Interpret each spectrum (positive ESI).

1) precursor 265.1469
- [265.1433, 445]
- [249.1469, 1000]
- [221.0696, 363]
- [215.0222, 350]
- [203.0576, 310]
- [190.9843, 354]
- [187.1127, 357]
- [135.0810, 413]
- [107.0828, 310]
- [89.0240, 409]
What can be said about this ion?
Ion formula C15H21O4+; adduct and structure open. A better scan would help confirm this. Some main peaks are unassigned, so the spectrum may be mixed. Eluted at 318 s.

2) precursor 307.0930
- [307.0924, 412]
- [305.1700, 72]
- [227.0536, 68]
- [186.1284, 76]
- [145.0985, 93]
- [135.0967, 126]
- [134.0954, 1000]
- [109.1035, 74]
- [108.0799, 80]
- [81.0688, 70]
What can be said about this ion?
Candidate ion formulas, none certain: C14H15N2O6+, score 0.30. Eluted at 335 s.

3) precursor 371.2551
- [353.2448, 182] = C24H33O2+ (loss of H2O)
- [325.2509, 667] = C23H33O+ (loss of CH2O2)
- [307.2405, 261] = C23H31+ (loss of CH2O2 + H2O)
- [213.1630, 231] = C16H21+
- [211.1463, 172] = C16H19+
- [199.1473, 328] = C15H19+
- [197.1308, 198] = C15H17+
- [159.1171, 200] = C12H15+
- [147.1164, 1000] = C11H15+
- [145.1009, 508] = C11H13+
Identity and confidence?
Best ion formula, uncertain: C24H35O3+. A better scan would help confirm this. (p = 0.88). Eluted at 343 s.

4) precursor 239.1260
- [231.0173, 137]
- [215.0213, 129]
- [213.0073, 72]
- [197.0118, 62]
- [179.0033, 74]
- [163.0749, 260] = C10H11O2+ (loss of C3H8O2)
- [161.0120, 44]
- [121.0247, 92]
- [105.0324, 1000] = C7H5O+
- [95.0479, 87] = C6H7O+
What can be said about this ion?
Likely formula C13H18O4 ([M+H]+, ion C13H19O4+). Likely class: Benzene and substituted derivatives. A better scan would help confirm this. (p = 0.90). Eluted at 353 s.

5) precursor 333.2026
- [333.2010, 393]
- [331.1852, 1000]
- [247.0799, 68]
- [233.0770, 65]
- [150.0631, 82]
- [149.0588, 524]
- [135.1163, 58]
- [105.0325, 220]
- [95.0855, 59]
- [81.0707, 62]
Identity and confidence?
Best ion formula, uncertain: C20H29O4+. A better scan would help confirm this. Eluted at 355 s.

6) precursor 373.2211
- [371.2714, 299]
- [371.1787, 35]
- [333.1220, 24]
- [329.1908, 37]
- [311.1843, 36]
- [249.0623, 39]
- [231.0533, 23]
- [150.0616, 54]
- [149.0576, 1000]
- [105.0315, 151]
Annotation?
Candidate ion formulas, none certain: C17H34NaO7+, score 0.12. Eluted at 375 s.

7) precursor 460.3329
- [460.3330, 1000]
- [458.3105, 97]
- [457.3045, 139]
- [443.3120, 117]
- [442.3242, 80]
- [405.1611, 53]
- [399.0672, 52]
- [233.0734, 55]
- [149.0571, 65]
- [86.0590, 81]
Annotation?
Precursor loses H2O to 442.3242. Small ions: 86.0590 C4H8NO+. Eluted at 376 s.

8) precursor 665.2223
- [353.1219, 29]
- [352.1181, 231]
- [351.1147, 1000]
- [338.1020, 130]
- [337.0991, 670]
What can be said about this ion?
Candidate ion formulas, none certain: C35H37O13+, score 0.15. Eluted at 379 s.

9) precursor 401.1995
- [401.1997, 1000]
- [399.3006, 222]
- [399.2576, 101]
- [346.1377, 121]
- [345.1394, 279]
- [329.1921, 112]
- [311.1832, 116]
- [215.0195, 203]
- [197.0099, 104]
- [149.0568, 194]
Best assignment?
Precursor loses C4H8 to 345.1394. Eluted at 379 s.

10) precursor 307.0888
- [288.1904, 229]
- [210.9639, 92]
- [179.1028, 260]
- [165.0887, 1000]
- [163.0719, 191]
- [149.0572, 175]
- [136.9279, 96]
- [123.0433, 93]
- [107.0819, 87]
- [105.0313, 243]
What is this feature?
Candidate ion formulas, none certain: C9H15N4O8+, score 0.09. Eluted at 387 s.

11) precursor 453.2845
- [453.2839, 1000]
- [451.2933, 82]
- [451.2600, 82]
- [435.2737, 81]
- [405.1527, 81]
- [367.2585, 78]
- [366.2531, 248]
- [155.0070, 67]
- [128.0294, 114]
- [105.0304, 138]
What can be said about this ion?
Precursor loses H2O to 435.2737. Eluted at 391 s.

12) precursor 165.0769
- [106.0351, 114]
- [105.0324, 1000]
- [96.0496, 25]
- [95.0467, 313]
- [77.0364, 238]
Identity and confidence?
Candidate ion formulas, none certain: C7H9N4O+, score 0.42. Eluted at 404 s.

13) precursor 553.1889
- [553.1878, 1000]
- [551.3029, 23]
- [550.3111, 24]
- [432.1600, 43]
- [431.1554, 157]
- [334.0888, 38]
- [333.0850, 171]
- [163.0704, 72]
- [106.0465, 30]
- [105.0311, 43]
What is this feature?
Candidate ion formulas, none certain: C25H34ClN4O6S+, score 0.11. Eluted at 406 s.

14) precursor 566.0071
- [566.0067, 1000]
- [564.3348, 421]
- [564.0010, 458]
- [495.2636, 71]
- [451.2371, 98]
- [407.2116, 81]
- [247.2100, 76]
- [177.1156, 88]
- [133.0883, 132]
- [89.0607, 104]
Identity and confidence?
Small ions: 89.0607 C4H9O2+. Commonly read as 89.0607 (polyethylene glycol unit), though other structures fit. Eluted at 411 s.

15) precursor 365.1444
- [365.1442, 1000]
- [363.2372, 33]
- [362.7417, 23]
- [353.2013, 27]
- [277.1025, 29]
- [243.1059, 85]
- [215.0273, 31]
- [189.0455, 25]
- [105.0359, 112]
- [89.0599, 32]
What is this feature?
Small ions: 89.0599 C4H9O2+. Commonly read as 89.0599 (polyethylene glycol unit), though other structures fit. Candidate ion formulas, none certain: C20H21N4OS+, score 0.27. Eluted at 423 s.

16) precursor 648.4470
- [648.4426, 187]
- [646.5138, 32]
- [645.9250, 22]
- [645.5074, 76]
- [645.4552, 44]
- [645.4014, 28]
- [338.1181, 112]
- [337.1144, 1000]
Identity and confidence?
Candidate ion formulas, none certain: C37H62NO8+, score 0.08. Eluted at 535 s.

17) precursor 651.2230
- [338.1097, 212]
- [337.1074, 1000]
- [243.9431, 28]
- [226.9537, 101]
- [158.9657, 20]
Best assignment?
Ion formula C36H36NaO10+; adduct and structure open. A better scan would help confirm this. (p = 0.93). Eluted at 718 s.

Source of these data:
Organism: Homo sapiens
Acquired on: impact
Method: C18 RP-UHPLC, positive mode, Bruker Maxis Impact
Material: Stool
Title: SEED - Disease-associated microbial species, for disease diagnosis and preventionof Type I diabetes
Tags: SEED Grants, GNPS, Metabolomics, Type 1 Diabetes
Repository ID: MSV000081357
